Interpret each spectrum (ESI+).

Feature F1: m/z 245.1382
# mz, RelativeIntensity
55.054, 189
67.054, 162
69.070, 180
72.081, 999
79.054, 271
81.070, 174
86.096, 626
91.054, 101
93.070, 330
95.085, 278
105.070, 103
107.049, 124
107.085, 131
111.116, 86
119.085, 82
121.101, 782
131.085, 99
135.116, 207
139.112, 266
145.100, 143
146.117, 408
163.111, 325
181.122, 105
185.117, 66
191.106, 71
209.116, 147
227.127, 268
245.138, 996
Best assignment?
Mass differences fit H2O to 227.127, 2 H2O to 209.116, CH2O2 + H2O to 181.122. Fragments with one fitting formula: 139.112 C9H15O+, 135.116 C10H15+, 121.101 C9H13+, 111.116 C8H15+, 107.085 C8H11+, 95.085 C7H11+, 93.070 C7H9+, 86.096 C5H12N+, 81.070 C6H9+, 79.054 C6H7+, 72.081 C4H10N+, 69.070 C5H9+, 67.054 C5H7+, 55.054 C4H7+. Possible markers: 86.096 (leucine or isoleucine immonium). No formula scored well. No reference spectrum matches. Observed at 254 s.

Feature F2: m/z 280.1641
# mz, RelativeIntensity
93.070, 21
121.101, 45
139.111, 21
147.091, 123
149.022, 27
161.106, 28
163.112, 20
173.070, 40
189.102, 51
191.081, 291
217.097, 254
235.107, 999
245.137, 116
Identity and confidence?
Tentative composition C14H22N3O3+. Confidence 0.86. Observed at 256 s.
Annotated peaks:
- m/z 121.101 C9H13+
- m/z 147.091 C9H11N2+
- m/z 189.102 C11H13N2O+ (loss of C3H9NO2)
- m/z 191.081 C10H11N2O2+ (loss of C4H11NO)
- m/z 217.097 C12H13N2O2+ (loss of C2H9NO)
- m/z 235.107 C12H15N2O3+ (loss of C2H7N)

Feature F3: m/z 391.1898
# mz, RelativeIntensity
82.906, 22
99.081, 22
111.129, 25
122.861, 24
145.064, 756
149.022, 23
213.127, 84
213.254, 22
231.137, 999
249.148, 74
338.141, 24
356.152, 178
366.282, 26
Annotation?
Mass differences fit H2O + NH3 to 356.152. Ranked ion formulas (unconfirmed): C17H31N2O6S+ (score 0.26, explains 81%). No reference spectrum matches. Observed at 256 s.

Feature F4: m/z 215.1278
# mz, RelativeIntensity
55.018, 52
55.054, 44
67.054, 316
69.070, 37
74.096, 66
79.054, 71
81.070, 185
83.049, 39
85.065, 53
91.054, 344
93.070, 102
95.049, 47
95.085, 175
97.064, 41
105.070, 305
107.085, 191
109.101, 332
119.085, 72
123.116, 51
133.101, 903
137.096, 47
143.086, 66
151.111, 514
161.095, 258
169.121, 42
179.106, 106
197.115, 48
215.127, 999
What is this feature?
Tentatively the lipid FA 11:2;O2 (C11H18O4, [M+H]+). Confidence 0.60. Observed at 256 s.
Annotated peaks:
- m/z 55.018 C3H3O+
- m/z 55.054 C4H7+
- m/z 67.054 C5H7+
- m/z 69.070 C5H9+
- m/z 79.054 C6H7+
- m/z 81.070 C6H9+
- m/z 83.049 C5H7O+
- m/z 85.065 C5H9O+
- m/z 91.054 C7H7+
- m/z 93.070 C7H9+
- m/z 95.049 C6H7O+
- m/z 95.085 C7H11+
- m/z 97.064 C6H9O+
- m/z 105.070 C8H9+
- m/z 107.085 C8H11+
- m/z 109.101 C8H13+
- m/z 119.085 C9H11+ (loss of C2H8O4)
- m/z 123.116 C9H15+ (loss of C2H4O4)
- m/z 133.101 C10H13+ (loss of CH6O4)
- m/z 137.096 C9H13O+ (loss of C2H6O3)
- m/z 143.086 C11H11+ (loss of H8O4)
- m/z 151.111 C10H15O+ (loss of CH2O2 + H2O)
- m/z 161.095 C11H13O+ (loss of 3 H2O)
- m/z 179.106 C11H15O2+ (loss of 2 H2O)
- m/z 215.127 C11H19O4+ (precursor)

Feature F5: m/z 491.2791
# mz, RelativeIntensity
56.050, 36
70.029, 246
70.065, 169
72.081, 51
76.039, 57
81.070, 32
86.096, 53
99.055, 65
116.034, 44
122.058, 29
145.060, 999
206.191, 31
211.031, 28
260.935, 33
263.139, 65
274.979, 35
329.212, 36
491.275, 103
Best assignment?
Fragments with one fitting formula: 145.060 C5H9N2O3+, 99.055 C4H7N2O+, 86.096 C5H12N+, 76.039 C2H6NO2+, 72.081 C4H10N+, 70.065 C4H8N+, 70.029 C3H4NO+. Possible markers: 70.065 (proline immonium). No formula scored well. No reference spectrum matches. Observed at 258 s.

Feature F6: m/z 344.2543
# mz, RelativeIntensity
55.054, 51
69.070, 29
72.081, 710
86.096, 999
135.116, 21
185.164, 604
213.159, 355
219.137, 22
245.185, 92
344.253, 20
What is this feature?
[M+H]+ of C17H33N3O4; a weak lead is Val-Leu-Ile, CCC(C)C(NC(=O)C(CC(C)C)NC(=O)C(N)C(C)C)C(=O)O or something close to it. Likely class: Polypeptides. Confidence 0.52. Observed at 259 s.
Annotated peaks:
- m/z 55.054 C4H7+
- m/z 72.081 C4H10N+
- m/z 86.096 C5H12N+
- m/z 185.164 C10H21N2O+
- m/z 213.159 C11H21N2O2+
- m/z 245.185 C12H25N2O3+ (loss of C5H9NO)
- m/z 344.253 C17H34N3O4+ (precursor)
Chance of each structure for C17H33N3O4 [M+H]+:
- Val-Ile-Ile, CCC(C)C(NC(=O)C(NC(=O)C(N)C(C)C)C(C)CC)C(=O)O (0.06)
- Val-Ile-Leu, CCC(C)C(NC(=O)C(N)C(C)C)C(=O)NC(CC(C)C)C(=O)O (0.04)
- Val-Leu-Ile, CCC(C)C(NC(=O)C(CC(C)C)NC(=O)C(N)C(C)C)C(=O)O (0.03)
- none of these (0.87)

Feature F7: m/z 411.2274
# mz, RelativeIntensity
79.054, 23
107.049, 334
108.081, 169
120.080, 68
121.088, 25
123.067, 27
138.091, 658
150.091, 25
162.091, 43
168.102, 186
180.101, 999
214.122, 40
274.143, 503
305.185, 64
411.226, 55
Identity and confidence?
C24H31N2O4+; most likely C24H30N2O4 as [M+H]+. No structure assigned. Confidence 0.89. Observed at 259 s.
Annotated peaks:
- m/z 107.049 C7H7O+
- m/z 108.081 C7H10N+
- m/z 120.080 C8H10N+
- m/z 138.091 C8H12NO+
- m/z 162.091 C10H12NO+
- m/z 168.102 C9H14NO2+
- m/z 180.101 C10H14NO2+
- m/z 214.122 C14H16NO+
- m/z 274.143 C16H20NO3+
- m/z 305.185 C17H25N2O3+
- m/z 411.226 C24H31N2O4+ (precursor)

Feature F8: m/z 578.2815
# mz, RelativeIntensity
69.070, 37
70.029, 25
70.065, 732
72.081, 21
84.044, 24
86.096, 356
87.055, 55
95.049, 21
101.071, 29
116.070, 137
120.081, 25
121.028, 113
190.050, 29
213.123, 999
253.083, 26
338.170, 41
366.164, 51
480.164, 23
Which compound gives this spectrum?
Tentative composition C27H40N5O9+. Confidence 0.66. Observed at 260 s.
Annotated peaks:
- m/z 70.065 C4H8N+
- m/z 86.096 C5H12N+
- m/z 87.055 C3H7N2O+
- m/z 116.070 C5H10NO2+
- m/z 121.028 C7H5O2+
- m/z 213.123 C10H17N2O3+
- m/z 338.170 C16H24N3O5+
- m/z 366.164 C17H24N3O6+

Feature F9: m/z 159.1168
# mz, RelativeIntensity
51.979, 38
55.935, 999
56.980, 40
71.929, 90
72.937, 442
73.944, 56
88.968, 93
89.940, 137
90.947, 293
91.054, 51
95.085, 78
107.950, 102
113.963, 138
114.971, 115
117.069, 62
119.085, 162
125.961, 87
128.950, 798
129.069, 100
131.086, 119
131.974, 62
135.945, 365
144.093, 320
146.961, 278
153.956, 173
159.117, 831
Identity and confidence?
Tentative composition C12H15+. This scan alone may not settle the call. Much of the strong signal is not assigned to this ion. Observed at 260 s.

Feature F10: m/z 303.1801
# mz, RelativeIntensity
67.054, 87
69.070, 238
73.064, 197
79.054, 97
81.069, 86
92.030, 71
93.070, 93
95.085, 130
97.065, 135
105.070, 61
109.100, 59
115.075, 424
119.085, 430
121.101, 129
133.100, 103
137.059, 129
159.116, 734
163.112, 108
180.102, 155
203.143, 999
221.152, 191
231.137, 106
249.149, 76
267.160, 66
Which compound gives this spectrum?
C15H27O6+; most likely C15H26O6 as [M+H]+. No structure assigned. Confidence 0.73. Observed at 261 s.
Annotated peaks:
- m/z 67.054 C5H7+
- m/z 69.070 C5H9+
- m/z 73.064 C4H9O+
- m/z 79.054 C6H7+
- m/z 81.069 C6H9+
- m/z 93.070 C7H9+
- m/z 95.085 C7H11+
- m/z 97.065 C6H9O+
- m/z 105.070 C8H9+
- m/z 109.100 C8H13+
- m/z 115.075 C6H11O2+
- m/z 119.085 C9H11+
- m/z 121.101 C9H13+
- m/z 133.100 C10H13+
- m/z 137.059 C8H9O2+
- m/z 159.116 C12H15+
- m/z 163.112 C11H15O+
- m/z 203.143 C14H19O+
- m/z 221.152 C14H21O2+ (loss of CH6O4)
- m/z 231.137 C15H19O2+ (loss of H8O4)
- m/z 249.149 C15H21O3+ (loss of 3 H2O)

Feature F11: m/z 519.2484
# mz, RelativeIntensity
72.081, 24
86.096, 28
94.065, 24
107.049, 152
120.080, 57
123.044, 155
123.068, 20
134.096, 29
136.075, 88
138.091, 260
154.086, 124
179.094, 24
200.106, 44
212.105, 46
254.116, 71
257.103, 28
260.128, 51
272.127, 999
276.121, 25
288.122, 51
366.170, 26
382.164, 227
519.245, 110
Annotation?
Tentative composition C30H35N2O6+. Confidence 0.66. Observed at 262 s.
Annotated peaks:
- m/z 107.049 C7H7O+
- m/z 120.080 C8H10N+
- m/z 123.044 C7H7O2+
- m/z 136.075 C8H10NO+
- m/z 138.091 C8H12NO+
- m/z 154.086 C8H12NO2+
- m/z 200.106 C13H14NO+
- m/z 254.116 C16H16NO2+
- m/z 260.128 C15H18NO3+
- m/z 272.127 C16H18NO3+
- m/z 288.122 C16H18NO4+
- m/z 382.164 C22H24NO5+
- m/z 519.245 C30H35N2O6+ (precursor)

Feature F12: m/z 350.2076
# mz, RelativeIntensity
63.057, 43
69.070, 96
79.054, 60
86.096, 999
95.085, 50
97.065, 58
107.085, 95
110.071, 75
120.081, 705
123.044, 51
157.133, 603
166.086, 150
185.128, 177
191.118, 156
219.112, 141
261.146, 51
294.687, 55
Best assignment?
Likely Ile-Ala-Phe, CCC(C)C(N)C(=O)NC(C)C(=O)NC(Cc1ccccc1)C(=O)O or a close isomer (C18H27N3O4, [M+H]+). Confidence 0.71. Observed at 263 s.
Annotated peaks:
- m/z 69.070 C5H9+
- m/z 79.054 C6H7+
- m/z 86.096 C5H12N+
- m/z 95.085 C7H11+
- m/z 97.065 C6H9O+
- m/z 107.085 C8H11+
- m/z 110.071 C5H8N3+
- m/z 120.081 C8H10N+
- m/z 123.044 C7H7O2+
- m/z 157.133 C8H17N2O+
- m/z 166.086 C9H12NO2+
- m/z 185.128 C9H17N2O2+
- m/z 191.118 C11H15N2O+
- m/z 219.112 C12H15N2O2+
Chance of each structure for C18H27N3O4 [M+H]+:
- Ile-Ala-Phe, CCC(C)C(N)C(=O)NC(C)C(=O)NC(Cc1ccccc1)C(=O)O (0.71)
- Leu-Ala-Phe, CC(C)CC(N)C(=O)NC(C)C(=O)NC(Cc1ccccc1)C(=O)O (0.06)
- none of these (0.23)

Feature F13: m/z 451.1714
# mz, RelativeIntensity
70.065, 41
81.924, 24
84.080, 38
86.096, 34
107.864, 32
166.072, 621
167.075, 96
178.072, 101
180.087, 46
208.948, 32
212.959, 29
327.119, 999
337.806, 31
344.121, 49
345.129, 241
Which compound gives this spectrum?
Tentative composition C21H32KO8+. Another ion of the same compound would help confirm this. Confidence 0.69. Observed at 264 s.
Annotated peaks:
- m/z 327.119 C14H24KO6+
- m/z 345.129 C14H26KO7+

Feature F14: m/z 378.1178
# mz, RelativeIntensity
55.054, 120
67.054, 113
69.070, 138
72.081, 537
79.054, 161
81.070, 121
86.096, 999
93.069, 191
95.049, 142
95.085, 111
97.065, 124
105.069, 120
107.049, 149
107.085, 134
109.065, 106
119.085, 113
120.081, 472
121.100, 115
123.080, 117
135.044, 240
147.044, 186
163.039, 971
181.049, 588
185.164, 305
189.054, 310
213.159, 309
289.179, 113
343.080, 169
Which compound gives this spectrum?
Tentative composition C18H20NO8+. This scan alone may not settle the call. Confidence 0.78. Observed at 265 s.
Annotated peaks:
- m/z 55.054 C4H7+
- m/z 67.054 C5H7+
- m/z 69.070 C5H9+
- m/z 79.054 C6H7+
- m/z 81.070 C6H9+
- m/z 93.069 C7H9+
- m/z 95.049 C6H7O+
- m/z 95.085 C7H11+
- m/z 97.065 C6H9O+
- m/z 105.069 C8H9+
- m/z 107.049 C7H7O+
- m/z 107.085 C8H11+
- m/z 109.065 C7H9O+
- m/z 119.085 C9H11+
- m/z 121.100 C9H13+
- m/z 123.080 C8H11O+
- m/z 135.044 C8H7O2+
- m/z 147.044 C9H7O2+
- m/z 163.039 C9H7O3+
- m/z 181.049 C9H9O4+
- m/z 189.054 C11H9O3+
- m/z 343.080 C18H15O7+ (loss of H2O + NH3)

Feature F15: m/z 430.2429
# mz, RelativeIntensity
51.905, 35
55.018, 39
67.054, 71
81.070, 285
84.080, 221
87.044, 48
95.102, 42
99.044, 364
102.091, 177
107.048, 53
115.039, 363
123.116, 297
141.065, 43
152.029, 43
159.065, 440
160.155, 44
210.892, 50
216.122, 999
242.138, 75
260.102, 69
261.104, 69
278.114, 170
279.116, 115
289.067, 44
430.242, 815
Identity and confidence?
[M+H]+ of C21H35NO8, probably COC(=O)CCC(=O)OCCN1C(C)(C)CC(OC(=O)CCC(=O)OC)CC1(C)C. Confidence 0.75. Observed at 266 s.
Annotated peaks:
- m/z 67.054 C5H7+
- m/z 81.070 C6H9+
- m/z 84.080 C5H10N+ tetrahydropyridinium (piperidine type)
- m/z 87.044 C4H7O2+ (piece *CCC(=O)OC)
- m/z 99.044 C5H7O2+
- m/z 102.091 C5H12NO+
- m/z 107.048 C7H7O+
- m/z 115.039 C5H7O3+ (piece *C(=O)CCC(=O)OC)
- m/z 123.116 C9H15+
- m/z 159.065 C7H11O4+ (piece *CCOC(=O)CCC(=O)OC)
- m/z 216.122 C10H18NO4+
- m/z 242.138 C12H20NO4+
- m/z 430.242 C21H36NO8+ (precursor)
Chance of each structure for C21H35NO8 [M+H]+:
- COC(=O)CCC(=O)OCCN1C(C)(C)CC(OC(=O)CCC(=O)OC)CC1(C)C (0.75)
- none of these (0.25)

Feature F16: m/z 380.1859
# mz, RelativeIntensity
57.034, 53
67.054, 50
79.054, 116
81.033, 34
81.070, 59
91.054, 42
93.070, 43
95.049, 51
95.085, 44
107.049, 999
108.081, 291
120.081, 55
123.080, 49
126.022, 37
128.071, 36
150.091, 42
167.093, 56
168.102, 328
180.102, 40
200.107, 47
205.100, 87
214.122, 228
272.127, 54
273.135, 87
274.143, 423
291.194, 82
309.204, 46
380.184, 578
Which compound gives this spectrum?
Ranked ion formulas (unconfirmed): C23H26NO4+ (score 0.88, explains 93%). The first would be C23H25NO4 as [M+H]+. Assuming C23H26NO4+: assigned ions: 274.143 C16H20NO3+, 272.127 C16H18NO3+, 214.122 C14H16NO+, 205.100 C16H13+, 200.107 C13H14NO+, 168.102 C9H14NO2+, 150.091 C9H12NO+, 123.080 C8H11O+, 120.081 C8H10N+, 108.081 C7H10N+, 107.049 C7H7O+, 95.085 C7H11+, 95.049 C6H7O+, 93.070 C7H9+, 91.054 C7H7+, 81.070 C6H9+, 79.054 C6H7+, 67.054 C5H7+, 57.034 C3H5O+. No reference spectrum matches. Observed at 267 s.

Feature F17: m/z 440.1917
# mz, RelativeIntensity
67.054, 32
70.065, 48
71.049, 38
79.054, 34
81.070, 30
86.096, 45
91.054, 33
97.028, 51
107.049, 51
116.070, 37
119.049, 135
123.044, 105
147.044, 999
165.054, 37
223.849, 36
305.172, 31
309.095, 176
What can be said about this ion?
Tentative composition C21H30NO9+. Confidence 0.66. Observed at 267 s.
Annotated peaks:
- m/z 97.028 C5H5O2+
- m/z 107.049 C7H7O+
- m/z 119.049 C8H7O+
- m/z 123.044 C7H7O2+
- m/z 147.044 C9H7O2+
- m/z 309.095 C15H17O7+

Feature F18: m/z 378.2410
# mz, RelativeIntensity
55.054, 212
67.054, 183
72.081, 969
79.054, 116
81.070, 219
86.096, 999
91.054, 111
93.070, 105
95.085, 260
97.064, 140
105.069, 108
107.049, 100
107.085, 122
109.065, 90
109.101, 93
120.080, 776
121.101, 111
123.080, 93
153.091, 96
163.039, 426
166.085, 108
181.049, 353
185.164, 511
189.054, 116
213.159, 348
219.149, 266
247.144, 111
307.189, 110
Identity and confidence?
Fragments with one fitting formula: 123.080 C8H11O+, 121.101 C9H13+, 120.080 C8H10N+, 109.101 C8H13+, 109.065 C7H9O+, 107.085 C8H11+, 107.049 C7H7O+, 105.069 C8H9+, 95.085 C7H11+, 93.070 C7H9+, 91.054 C7H7+, 86.096 C5H12N+, 81.070 C6H9+, 79.054 C6H7+, 72.081 C4H10N+, 67.054 C5H7+, 55.054 C4H7+. Possible markers: 120.080 (phenylalanine immonium), 86.096 (leucine or isoleucine immonium). Ranked ion formulas (unconfirmed): C18H37NO5P+ (score 0.14, explains 83%); C17H36N3O4S+ (score 0.10, explains 89%). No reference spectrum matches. Observed at 268 s.

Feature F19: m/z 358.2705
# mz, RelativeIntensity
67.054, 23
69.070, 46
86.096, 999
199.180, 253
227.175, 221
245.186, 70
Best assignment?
C18H36N3O4+; most likely C18H35N3O4 as [M+H]+. No structure assigned. Confidence 0.98. Observed at 269 s.
Annotated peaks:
- m/z 69.070 C5H9+
- m/z 86.096 C5H12N+
- m/z 199.180 C11H23N2O+
- m/z 227.175 C12H23N2O2+
- m/z 245.186 C12H25N2O3+
Chance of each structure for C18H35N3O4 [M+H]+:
- Leu-leu-leu, CC(C)CC(N)C(=O)NC(CC(C)C)C(=O)NC(CC(C)C)C(=O)O (0.15)
- Ile-Ile-Ile, CCC(C)C(N)C(=O)NC(C(=O)NC(C(=O)O)C(C)CC)C(C)CC (0.04)
- none of these (0.81)

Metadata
Organism: Mus musculus
Acquired on: Q Exactive
Project: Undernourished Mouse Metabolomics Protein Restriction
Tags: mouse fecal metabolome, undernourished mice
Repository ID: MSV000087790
